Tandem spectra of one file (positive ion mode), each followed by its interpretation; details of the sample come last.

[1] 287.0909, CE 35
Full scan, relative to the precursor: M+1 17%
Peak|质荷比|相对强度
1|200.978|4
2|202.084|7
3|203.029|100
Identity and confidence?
Ion formula probably C16H15O5+. This scan alone may not settle the call. Much of the strong signal is not assigned to this ion. Elutes at 4839 s.

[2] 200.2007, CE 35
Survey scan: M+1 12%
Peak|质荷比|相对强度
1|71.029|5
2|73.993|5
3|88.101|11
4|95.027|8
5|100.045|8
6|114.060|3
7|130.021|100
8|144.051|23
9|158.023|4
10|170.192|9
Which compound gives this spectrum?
Ion formula probably C12H26NO+. Much of the strong signal is not assigned to this ion. Elutes at 4851 s.

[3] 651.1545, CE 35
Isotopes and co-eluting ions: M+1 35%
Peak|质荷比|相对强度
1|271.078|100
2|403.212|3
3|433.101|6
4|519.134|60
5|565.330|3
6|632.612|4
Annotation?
Candidate ion formulas, none certain: C23H32N4O16P+ (score 0.10, explains 76%). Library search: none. Elutes at 4859 s.

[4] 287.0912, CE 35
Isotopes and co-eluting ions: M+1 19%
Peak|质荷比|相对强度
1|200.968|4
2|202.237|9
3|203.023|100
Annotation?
Ion formula probably C16H15O5+. This scan alone may not settle the call. Much of the strong signal is not assigned to this ion. Elutes at 4867 s.

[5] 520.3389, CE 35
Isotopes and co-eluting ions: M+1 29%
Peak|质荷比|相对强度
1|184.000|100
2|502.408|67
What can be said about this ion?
Ion formula probably C26H51NO7P+. This scan alone may not settle the call. Elutes at 4872 s.
Peak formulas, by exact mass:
- 184.000 C3H7NO6P+

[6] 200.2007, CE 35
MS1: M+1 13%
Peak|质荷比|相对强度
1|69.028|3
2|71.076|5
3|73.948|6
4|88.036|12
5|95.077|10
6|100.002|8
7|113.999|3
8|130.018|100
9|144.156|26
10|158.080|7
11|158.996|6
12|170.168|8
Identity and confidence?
Ion formula probably C12H26NO+. Much of the strong signal is not assigned to this ion. Elutes at 4873 s.

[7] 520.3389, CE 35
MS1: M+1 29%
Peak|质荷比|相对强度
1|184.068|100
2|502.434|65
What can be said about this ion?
Ion formula probably C26H51NO7P+. This scan alone may not settle the call. Much of the strong signal is not assigned to this ion. Elutes at 4876 s.

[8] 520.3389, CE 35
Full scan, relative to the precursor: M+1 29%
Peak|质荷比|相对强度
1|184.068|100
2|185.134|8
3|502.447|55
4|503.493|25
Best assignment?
Composition C26H51NO7P+; not identified further. Much of the strong signal is not assigned to this ion. Elutes at 4876 s.

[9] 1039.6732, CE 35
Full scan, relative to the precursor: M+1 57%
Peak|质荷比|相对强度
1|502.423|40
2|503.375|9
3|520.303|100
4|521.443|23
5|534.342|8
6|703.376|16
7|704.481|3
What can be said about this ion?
Ion formula probably C52H101N2O14P2+. Another ion of the same compound would help confirm this. Much of the strong signal is not assigned to this ion. Elutes at 4885 s.

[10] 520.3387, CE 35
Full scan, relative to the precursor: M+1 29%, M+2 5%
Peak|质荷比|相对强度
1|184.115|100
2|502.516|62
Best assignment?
Ion formula probably C26H51NO7P+. This scan alone may not settle the call. Much of the strong signal is not assigned to this ion. Elutes at 4900 s.

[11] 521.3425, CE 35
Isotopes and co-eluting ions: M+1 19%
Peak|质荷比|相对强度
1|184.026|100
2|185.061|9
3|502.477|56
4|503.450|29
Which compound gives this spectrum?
Ion formula probably C26H51NO7P+. The selected precursor is its M+1 isotope peak. Elutes at 4900 s.

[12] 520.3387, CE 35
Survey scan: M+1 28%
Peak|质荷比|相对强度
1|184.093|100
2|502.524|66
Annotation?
Ion formula probably C26H51NO7P+. This scan alone may not settle the call. Elutes at 4904 s.

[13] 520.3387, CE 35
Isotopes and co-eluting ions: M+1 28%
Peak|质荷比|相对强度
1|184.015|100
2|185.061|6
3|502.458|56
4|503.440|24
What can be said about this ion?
A weak lead: LPC 18:2, C26H50NO7P, [M+H]+. This scan alone may not settle the call. Elutes at 4904 s.
Peak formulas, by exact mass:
- 184.015 C7H7NO3P+

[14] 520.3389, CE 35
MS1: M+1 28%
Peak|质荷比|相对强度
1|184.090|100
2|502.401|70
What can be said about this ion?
Ion formula probably C26H51NO7P+. This scan alone may not settle the call. Elutes at 4908 s.

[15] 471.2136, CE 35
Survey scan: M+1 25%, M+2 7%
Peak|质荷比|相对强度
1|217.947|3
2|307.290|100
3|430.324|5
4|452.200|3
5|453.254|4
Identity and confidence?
Ion formula probably C25H36KO6+. Another ion of the same compound would help confirm this. Much of the strong signal is not assigned to this ion. Elutes at 4948 s.

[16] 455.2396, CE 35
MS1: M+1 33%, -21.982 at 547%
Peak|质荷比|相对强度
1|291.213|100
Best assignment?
Ion formula probably C25H36NaO6+. Another ion of the same compound would help confirm this. Elutes at 4949 s.

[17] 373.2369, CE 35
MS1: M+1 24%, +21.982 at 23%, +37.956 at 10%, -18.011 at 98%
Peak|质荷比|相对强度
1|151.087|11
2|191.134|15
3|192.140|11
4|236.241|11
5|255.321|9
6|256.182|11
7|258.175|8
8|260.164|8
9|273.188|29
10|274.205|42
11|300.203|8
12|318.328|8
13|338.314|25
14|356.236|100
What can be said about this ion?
Formula: undetermined. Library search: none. Elutes at 4969 s.

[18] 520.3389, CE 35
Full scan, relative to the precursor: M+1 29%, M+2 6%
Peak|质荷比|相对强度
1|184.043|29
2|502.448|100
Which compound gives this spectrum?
Ion formula probably C26H51NO7P+. This scan alone may not settle the call. Much of the strong signal is not assigned to this ion. Elutes at 4972 s.

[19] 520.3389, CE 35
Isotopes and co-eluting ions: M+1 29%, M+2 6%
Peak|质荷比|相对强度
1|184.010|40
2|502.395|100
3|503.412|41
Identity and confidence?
Ion formula probably C26H51NO7P+. This scan alone may not settle the call. Much of the strong signal is not assigned to this ion. Elutes at 4973 s.

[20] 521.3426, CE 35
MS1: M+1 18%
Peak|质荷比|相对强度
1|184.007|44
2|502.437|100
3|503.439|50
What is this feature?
Ion formula probably C26H51NO7P+. The selected precursor is its M+1 isotope peak. Elutes at 4977 s.

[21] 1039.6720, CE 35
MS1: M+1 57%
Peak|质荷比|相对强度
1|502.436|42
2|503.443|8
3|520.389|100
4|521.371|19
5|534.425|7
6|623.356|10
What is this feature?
Ion formula probably C52H101N2O14P2+. Another ion of the same compound would help confirm this. Much of the strong signal is not assigned to this ion. Elutes at 4986 s.

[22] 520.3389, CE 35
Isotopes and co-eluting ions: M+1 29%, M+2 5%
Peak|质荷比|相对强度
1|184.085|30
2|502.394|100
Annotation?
Ion formula probably C26H51NO7P+. This scan alone may not settle the call. Much of the strong signal is not assigned to this ion. Elutes at 4994 s.

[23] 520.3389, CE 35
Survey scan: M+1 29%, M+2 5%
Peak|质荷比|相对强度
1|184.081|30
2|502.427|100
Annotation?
Ion formula probably C26H51NO7P+. This scan alone may not settle the call. Much of the strong signal is not assigned to this ion. Elutes at 4997 s.

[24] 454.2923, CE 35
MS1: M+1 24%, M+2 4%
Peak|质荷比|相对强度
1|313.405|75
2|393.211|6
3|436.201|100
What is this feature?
Ion formula probably C21H45NO7P+. This scan alone may not settle the call. Much of the strong signal is not assigned to this ion. Elutes at 5014 s.

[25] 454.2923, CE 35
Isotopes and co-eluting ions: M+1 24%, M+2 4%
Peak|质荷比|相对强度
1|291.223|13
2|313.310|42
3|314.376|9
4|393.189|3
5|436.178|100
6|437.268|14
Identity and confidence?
Ion formula probably C21H45NO7P+. This scan alone may not settle the call. Much of the strong signal is not assigned to this ion. Elutes at 5014 s.

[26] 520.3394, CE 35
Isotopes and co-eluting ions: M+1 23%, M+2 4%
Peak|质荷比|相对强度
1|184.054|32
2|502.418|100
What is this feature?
Ion formula probably C26H51NO7P+. This scan alone may not settle the call. Much of the strong signal is not assigned to this ion. Elutes at 5025 s.

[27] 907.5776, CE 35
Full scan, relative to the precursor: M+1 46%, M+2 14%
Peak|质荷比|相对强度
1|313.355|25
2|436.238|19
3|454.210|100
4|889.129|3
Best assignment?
Ion formula probably C42H89N2O14P2+. Another ion of the same compound would help confirm this. Elutes at 5026 s.

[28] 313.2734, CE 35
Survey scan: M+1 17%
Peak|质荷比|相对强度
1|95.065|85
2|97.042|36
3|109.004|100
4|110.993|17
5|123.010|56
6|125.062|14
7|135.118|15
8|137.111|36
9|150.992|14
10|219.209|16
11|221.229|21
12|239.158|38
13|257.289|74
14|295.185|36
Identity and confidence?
Ion formula probably C19H37O3+. This scan alone may not settle the call. Much of the strong signal is not assigned to this ion. Elutes at 5026 s.

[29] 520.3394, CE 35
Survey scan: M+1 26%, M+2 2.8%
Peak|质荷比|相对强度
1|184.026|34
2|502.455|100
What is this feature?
Ion formula probably C26H51NO7P+. This scan alone may not settle the call. Much of the strong signal is not assigned to this ion. Elutes at 5031 s.

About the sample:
Listed for the study as a whole: Petroselinum crispum, blank sample
MS platform: LTQ-FT (Thermo Fisher Scientific)
Sample: organism: Petroselinum crispum; treatment: cultivation shelf grown, 34S labeled; tissue: shoot
Title: LC-MS analysis of parsley
